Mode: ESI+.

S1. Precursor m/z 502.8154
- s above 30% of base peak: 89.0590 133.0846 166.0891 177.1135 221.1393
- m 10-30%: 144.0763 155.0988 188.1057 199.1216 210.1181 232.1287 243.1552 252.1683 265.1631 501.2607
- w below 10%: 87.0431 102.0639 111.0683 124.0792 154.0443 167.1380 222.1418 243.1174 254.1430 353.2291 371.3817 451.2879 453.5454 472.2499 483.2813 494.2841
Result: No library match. Formula: undetermined. Small ions: 89.0590 C4H9O2+, 87.0431 C4H7O2+. Possible markers: 89.0590 (polyethylene glycol unit). RT = 214 s

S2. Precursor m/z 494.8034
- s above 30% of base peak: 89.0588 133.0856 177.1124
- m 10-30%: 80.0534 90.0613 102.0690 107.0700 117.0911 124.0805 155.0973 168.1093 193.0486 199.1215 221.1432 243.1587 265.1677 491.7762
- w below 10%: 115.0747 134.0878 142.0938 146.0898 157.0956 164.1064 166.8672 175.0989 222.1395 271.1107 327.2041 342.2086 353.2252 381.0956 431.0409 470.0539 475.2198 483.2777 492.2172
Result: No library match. Formula: undetermined. Small ions: 117.0911 C6H13O2+, 107.0700 C4H11O3+, 89.0588 C4H9O2+. Possible markers: 89.0588 (polyethylene glycol unit). RT = 215 s

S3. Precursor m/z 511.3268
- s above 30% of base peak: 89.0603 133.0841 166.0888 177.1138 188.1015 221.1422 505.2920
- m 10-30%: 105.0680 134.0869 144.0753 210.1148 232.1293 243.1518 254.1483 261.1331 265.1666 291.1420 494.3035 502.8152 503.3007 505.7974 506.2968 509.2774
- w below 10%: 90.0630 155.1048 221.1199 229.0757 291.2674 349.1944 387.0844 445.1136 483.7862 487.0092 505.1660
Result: Best ion formula, uncertain: C28H47O8+. This scan alone may not settle the call. Some main peaks are unassigned, so the spectrum may be mixed. RT = 215 s

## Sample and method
Sample origin: Homo sapiens
Mass spectrometer: maXis
Study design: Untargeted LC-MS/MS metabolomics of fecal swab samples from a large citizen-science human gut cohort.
Material: feces
Extract: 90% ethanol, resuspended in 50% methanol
Project: AmericanGut3K dataset
